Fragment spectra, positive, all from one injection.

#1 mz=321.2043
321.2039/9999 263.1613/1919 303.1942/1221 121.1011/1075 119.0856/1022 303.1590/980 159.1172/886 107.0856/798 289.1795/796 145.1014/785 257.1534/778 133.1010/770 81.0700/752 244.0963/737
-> By mass alone: 133.1010 C10H13+, 121.1011 C9H13+, 119.0856 C9H11+, 107.0856 C8H11+, 81.0700 C6H9+. Elutes at 8.8 min.

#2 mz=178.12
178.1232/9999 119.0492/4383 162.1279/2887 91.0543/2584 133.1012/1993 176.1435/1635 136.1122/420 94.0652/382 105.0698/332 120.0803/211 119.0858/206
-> By mass alone: 136.1122 C9H14N+. Elutes at 8.9 min.

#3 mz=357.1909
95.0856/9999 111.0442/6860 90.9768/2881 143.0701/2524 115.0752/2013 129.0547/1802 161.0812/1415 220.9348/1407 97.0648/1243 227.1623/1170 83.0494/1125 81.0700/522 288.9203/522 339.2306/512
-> By mass alone: 161.0812 C7H13O4+, 143.0701 C7H11O3+, 129.0547 C6H9O3+, 115.0752 C6H11O2+, 111.0442 C6H7O2+, 97.0648 C6H9O+, 95.0856 C7H11+, 83.0494 C5H7O+, 81.0700 C6H9+. Elutes at 8.9 min.

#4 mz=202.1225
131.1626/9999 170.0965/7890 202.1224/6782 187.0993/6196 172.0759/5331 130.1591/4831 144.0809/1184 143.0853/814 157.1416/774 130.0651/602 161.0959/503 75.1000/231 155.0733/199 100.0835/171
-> By mass alone: 170.0965 C12H12N+, 144.0809 C10H10N+, 143.0853 C11H11+, 130.0651 C9H8N+. Elutes at 8.9 min.

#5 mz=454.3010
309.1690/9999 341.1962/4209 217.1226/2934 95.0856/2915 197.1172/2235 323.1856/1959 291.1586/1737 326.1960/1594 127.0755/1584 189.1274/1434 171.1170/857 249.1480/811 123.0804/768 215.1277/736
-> By mass alone: 171.1170 C13H15+, 127.0755 C7H11O2+, 123.0804 C8H11O+, 95.0856 C7H11+. Elutes at 9.1 min.

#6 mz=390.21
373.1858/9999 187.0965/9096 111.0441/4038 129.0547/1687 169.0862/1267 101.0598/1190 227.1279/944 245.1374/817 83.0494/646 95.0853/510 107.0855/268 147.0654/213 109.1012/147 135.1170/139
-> By mass alone: 129.0547 C6H9O3+, 111.0441 C6H7O2+, 101.0598 C5H9O2+, 95.0853 C7H11+, 83.0494 C5H7O+. Elutes at 9.1 min.

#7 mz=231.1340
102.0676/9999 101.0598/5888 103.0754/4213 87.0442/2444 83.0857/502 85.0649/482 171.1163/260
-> By mass alone: 103.0754 C5H11O2+, 101.0598 C5H9O2+, 87.0442 C4H7O2+, 83.0857 C6H11+. Elutes at 8.8 min.

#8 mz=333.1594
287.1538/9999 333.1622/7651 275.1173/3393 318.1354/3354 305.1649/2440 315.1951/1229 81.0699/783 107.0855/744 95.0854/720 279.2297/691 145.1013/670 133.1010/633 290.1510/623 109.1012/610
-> By mass alone: 145.1013 C11H13+, 133.1010 C10H13+, 109.1012 C8H13+, 107.0855 C8H11+, 95.0854 C7H11+, 81.0699 C6H9+. Elutes at 9.0 min.

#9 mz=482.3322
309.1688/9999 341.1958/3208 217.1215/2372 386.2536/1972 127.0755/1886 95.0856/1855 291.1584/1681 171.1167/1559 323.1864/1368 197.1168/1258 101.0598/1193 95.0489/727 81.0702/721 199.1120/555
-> By mass alone: 171.1167 C13H15+, 127.0755 C7H11O2+, 101.0598 C5H9O2+, 95.0856 C7H11+, 95.0489 C6H7O+, 81.0702 C6H9+. Elutes at 9.1 min.

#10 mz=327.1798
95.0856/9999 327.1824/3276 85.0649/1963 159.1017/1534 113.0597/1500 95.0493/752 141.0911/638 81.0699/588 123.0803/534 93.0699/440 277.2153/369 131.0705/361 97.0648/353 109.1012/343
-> By mass alone: 159.1017 C8H15O3+, 141.0911 C8H13O2+, 123.0803 C8H11O+, 113.0597 C6H9O2+, 95.0856 C7H11+, 95.0493 C6H7O+, 85.0649 C5H9O+, 81.0699 C6H9+. Elutes at 9.1 min.

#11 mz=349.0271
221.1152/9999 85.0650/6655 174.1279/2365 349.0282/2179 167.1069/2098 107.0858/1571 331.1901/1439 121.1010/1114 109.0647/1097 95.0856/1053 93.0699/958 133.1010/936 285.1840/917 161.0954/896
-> By mass alone: 133.1010 C10H13+, 121.1010 C9H13+, 109.0647 C7H9O+, 107.0858 C8H11+, 95.0856 C7H11+, 93.0699 C7H9+, 85.0650 C5H9O+. Elutes at 9.1 min.

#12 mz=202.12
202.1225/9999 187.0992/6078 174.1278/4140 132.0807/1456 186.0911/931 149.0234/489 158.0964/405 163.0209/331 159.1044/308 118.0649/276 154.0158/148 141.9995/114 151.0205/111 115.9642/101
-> By mass alone: 158.0964 C11H12N+, 132.0807 C9H10N+. Elutes at 9.0 min.

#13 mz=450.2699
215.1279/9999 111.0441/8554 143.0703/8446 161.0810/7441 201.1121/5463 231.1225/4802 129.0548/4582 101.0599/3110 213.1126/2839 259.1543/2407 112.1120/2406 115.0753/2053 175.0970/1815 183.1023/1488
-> By mass alone: 161.0810 C7H13O4+, 143.0703 C7H11O3+, 129.0548 C6H9O3+, 115.0753 C6H11O2+, 112.1120 C7H14N+, 111.0441 C6H7O2+, 101.0599 C5H9O2+. Elutes at 8.8 min.

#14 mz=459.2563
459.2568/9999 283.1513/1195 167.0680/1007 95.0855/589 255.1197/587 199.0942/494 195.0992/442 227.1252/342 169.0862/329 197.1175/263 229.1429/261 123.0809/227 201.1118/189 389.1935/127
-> By mass alone: 169.0862 C9H13O3+, 123.0809 C8H11O+, 95.0855 C7H11+. Elutes at 9.0 min.

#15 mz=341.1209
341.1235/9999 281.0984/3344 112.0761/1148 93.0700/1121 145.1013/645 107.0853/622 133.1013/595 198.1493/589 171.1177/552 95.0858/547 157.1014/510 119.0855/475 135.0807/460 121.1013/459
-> By mass alone: 157.1014 C12H13+, 145.1013 C11H13+, 135.0807 C9H11O+, 133.1013 C10H13+, 121.1013 C9H13+, 119.0855 C9H11+, 112.0761 C6H10NO+, 107.0853 C8H11+, 95.0858 C7H11+, 93.0700 C7H9+. Elutes at 8.9 min.

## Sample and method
Source given for the study: environmental samples
Mass spectrometer: Q Exactive
Preparation in this study: Seawater dissolved organic matter extracted by solid phase extraction on PPL cartridges; analysed by LC-MS/MS on a Q Exactive.
Sample metadata: material: coral reef seawater dissolved organic matter; extract: PPL solid phase extraction; setting: coral reef
Project: Coral Reef DOM - HRAMP
